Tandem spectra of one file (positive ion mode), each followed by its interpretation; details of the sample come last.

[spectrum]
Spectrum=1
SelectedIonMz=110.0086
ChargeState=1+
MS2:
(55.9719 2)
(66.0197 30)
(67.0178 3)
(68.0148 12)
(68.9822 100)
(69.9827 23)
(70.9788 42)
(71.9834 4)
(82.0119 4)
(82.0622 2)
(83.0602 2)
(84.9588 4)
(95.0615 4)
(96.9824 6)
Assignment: Likely inorganic or metal-containing ion. Confidence 0.80. RT = 1.0 min

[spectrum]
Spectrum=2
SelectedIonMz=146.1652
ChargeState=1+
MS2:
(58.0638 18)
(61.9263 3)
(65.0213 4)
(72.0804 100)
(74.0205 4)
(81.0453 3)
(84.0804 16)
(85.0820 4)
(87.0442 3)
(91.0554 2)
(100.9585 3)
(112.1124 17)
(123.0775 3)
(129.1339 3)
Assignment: Likely spermidine, NCCCCNCCCN (C7H19N3, [M+H]+). Likely class: Organonitrogen compounds. A better scan would help confirm this. Confidence 0.85. RT = 1.0 min.
Chance of each structure for C7H19N3 [M+H]+: spermidine, NCCCCNCCCN, p=0.85; not listed, p=0.15
Peak assignments: 72.0804 C4H10N+ (C3H10N2 lost)

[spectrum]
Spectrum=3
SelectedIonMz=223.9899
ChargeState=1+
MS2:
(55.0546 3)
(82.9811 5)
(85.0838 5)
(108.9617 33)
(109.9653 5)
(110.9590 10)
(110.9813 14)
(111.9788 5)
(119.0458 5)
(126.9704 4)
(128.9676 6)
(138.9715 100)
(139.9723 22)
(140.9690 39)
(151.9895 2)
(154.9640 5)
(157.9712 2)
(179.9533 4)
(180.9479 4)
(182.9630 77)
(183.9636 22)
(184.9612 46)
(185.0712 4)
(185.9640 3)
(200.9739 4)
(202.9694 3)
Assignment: Likely inorganic or metal-containing ion. Confidence 0.80. RT = 1.1 min

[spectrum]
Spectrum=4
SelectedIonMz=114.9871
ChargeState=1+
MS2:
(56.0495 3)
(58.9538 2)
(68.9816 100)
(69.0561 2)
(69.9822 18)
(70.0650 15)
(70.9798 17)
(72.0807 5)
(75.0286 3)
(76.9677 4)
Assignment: Likely inorganic or metal-containing ion. Confidence 0.80. RT = 1.1 min

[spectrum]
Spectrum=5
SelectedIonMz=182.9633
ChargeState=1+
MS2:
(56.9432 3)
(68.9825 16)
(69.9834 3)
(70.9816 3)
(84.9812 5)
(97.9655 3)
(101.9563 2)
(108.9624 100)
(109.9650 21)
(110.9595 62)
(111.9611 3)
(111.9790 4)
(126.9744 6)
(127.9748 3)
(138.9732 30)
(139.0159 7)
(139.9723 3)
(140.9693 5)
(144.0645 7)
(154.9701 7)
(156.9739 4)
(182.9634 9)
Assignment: Likely inorganic or metal-containing ion. Confidence 0.80. RT = 1.1 min

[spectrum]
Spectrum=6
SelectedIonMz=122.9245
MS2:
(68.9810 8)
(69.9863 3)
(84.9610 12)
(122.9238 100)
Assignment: Likely inorganic or metal-containing ion. Confidence 0.80. RT = 1.1 min

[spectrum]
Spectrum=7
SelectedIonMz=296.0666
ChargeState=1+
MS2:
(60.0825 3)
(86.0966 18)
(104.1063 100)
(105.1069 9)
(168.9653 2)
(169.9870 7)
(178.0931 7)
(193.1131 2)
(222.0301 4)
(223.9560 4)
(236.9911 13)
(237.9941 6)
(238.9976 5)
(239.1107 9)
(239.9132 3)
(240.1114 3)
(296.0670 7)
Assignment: Mass differences fit C3H9N to 236.9911. Low-mass fragments fit 86.0966 C5H12N+. Commonly read as 86.0966 (leucine or isoleucine immonium), though other structures fit. Formula: undetermined. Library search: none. RT = 1.3 min

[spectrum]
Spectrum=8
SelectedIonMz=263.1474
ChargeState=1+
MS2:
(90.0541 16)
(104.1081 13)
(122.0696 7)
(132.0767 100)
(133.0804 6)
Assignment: Likely Creatine, CN(CC(=O)O)C(=N)N (C4H9N3O2, [2M+H]+). Likely class: Carboxylic acids and derivatives. This ion alone may not settle the call. Confidence 0.71. RT = 1.3 min.
Peak assignments: 132.0767 C4H10N3O2+; 90.0541 C3H8NO2+

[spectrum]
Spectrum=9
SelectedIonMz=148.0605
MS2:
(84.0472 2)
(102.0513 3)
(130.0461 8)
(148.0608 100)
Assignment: The ion is C5H10NO4+. RT = 1.3 min

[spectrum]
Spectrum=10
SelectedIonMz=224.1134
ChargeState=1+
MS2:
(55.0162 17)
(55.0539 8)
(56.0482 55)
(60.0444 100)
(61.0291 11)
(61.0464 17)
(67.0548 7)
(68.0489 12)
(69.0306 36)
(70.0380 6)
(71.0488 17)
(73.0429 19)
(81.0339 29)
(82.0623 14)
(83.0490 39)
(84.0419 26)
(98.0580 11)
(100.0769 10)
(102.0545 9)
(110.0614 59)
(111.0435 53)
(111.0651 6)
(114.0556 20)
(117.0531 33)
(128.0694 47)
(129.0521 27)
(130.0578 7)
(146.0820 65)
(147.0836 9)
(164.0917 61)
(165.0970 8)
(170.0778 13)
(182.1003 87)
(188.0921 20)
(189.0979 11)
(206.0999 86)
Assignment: C8H18NO6+; most likely C8H17NO6 as [M+H]+. No structure assigned. RT = 1.4 min

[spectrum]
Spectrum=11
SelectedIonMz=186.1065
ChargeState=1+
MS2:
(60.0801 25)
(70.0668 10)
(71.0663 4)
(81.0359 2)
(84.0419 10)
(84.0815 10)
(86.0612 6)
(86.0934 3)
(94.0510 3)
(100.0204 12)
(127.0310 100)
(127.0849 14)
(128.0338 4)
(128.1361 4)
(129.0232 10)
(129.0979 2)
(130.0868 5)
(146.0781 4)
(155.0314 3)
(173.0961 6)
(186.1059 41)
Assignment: The ion is C8H16N3S+. A better scan would help confirm this. RT = 1.5 min

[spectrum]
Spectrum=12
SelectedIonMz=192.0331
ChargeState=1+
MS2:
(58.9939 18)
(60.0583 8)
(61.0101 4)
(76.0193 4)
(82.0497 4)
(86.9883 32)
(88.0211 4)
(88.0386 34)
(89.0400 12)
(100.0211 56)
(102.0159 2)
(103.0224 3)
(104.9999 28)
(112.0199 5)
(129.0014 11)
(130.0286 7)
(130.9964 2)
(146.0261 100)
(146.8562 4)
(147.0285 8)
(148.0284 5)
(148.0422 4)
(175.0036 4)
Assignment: [M+H]+ of C6H9NO4S; best candidate, uncertain: 2-methyl-1,3-thiazolidine-2,4-dicarboxylic acid, CC1(C(=O)O)NC(C(=O)O)CS1. Likely class: Carboxylic acids and derivatives. Confidence 0.58. RT = 1.5 min.
Chance of each structure for C6H9NO4S [M+H]+: 2-methyl-1,3-thiazolidine-2,4-dicarboxylic acid, CC1(C(=O)O)NC(C(=O)O)CS1, p=0.58; 2-(carboxymethyl)-1,3-thiazolidine-4-carboxylic acid, O=C(O)CC1NC(C(=O)O)CS1, p=0.06; thiomorpholine-3,5-dicarboxylic acid, O=C(O)C1CSCC(C(=O)O)N1, p=0.06; thiomorpholine-2,5-dicarboxylic acid, O=C(O)C1CSC(C(=O)O)CN1, p=0.05; 2-methyl-1,3-thiazolidine-2,5-dicarboxylic acid, CC1(C(=O)O)NCC(C(=O)O)S1, p=0.04; not listed, p=0.21
Peak assignments: 146.0261 C5H8NO2S+ (CH2O2 lost); 104.9999 C3H5O2S+ (C3H5NO2 lost); 100.0211 C4H6NS+ (C2H4O4 lost); 88.0386 C3H6NO2+; 88.0211 C3H6NS+; 58.9939 C2H3S+

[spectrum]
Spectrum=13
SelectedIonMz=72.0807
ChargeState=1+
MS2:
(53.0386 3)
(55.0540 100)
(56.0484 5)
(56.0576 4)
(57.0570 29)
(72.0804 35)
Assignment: The ion is C4H10N+. Confidence 1.00. RT = 1.5 min.
Peak assignments: 72.0804 C4H10N+ precursor; 56.0484 C3H6N+ (CH4 lost); 55.0540 C4H7+ (NH3 lost)

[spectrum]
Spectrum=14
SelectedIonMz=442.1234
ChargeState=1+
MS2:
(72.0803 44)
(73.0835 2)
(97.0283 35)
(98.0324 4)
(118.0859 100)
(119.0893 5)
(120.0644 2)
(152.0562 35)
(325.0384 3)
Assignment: Low-mass fragments fit 118.0859 C5H12NO2+, 72.0803 C4H10N+. Formula: undetermined. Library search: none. RT = 1.5 min

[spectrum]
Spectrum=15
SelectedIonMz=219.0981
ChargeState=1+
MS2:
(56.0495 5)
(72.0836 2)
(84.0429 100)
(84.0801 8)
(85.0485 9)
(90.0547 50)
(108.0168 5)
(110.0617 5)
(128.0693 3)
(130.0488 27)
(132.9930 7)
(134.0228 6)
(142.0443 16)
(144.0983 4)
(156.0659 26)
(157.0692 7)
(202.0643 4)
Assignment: Mass differences fit C5H7NO3 to 90.0547. Low-mass fragments fit 156.0659 C7H10NO3+, 90.0547 C3H8NO2+, 84.0801 C5H10N+. Formula: undetermined. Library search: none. RT = 1.5 min

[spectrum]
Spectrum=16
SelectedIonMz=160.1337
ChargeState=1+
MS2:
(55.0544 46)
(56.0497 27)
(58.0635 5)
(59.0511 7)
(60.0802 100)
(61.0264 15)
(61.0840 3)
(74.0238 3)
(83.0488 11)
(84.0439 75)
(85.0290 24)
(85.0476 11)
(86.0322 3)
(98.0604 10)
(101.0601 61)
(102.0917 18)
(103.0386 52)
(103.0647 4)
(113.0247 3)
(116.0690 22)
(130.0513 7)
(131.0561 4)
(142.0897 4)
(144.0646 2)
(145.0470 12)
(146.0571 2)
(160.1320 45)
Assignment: [M]+ of C8H18NO2; best candidate, uncertain: (2-hydroxy-4-oxopentyl)-trimethylazanium, CC(=O)CC(O)C[N+](C)(C)C. Likely class: Organonitrogen compounds. Confidence 0.54. RT = 1.6 min.
Chance of each structure: (2-hydroxy-4-oxopentyl)-trimethylazanium, CC(=O)CC(O)C[N+](C)(C)C as [M]+, p=0.54; 4-aminovaleric acid betaine, CC(CCC(=O)[O-])[N+](C)(C)C as [M+H]+, p=0.04; not listed, p=0.42
Peak assignments: 160.1320 C8H18NO2+ precursor; 102.0917 C5H12NO+ (C3H6O lost); 101.0601 C5H9O2+ (C3H9N lost); 98.0604 C5H8NO+ (C3H10O lost); 85.0290 C4H5O2+ (C4H13N lost); 84.0439 C4H6NO+ (C4H12O lost); 83.0488 C5H7O+ (C3H11NO lost); 60.0802 C3H10N+; 56.0497 C3H6N+; 55.0544 C4H7+

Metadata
Source: Homo sapiens
MS platform: 6545 Q-TOF LC/MS
Preparation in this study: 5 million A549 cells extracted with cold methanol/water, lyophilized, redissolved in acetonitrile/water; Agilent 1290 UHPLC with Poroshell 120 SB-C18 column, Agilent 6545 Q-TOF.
Strain: A549
Material: lung cancer cell lysate
Dataset: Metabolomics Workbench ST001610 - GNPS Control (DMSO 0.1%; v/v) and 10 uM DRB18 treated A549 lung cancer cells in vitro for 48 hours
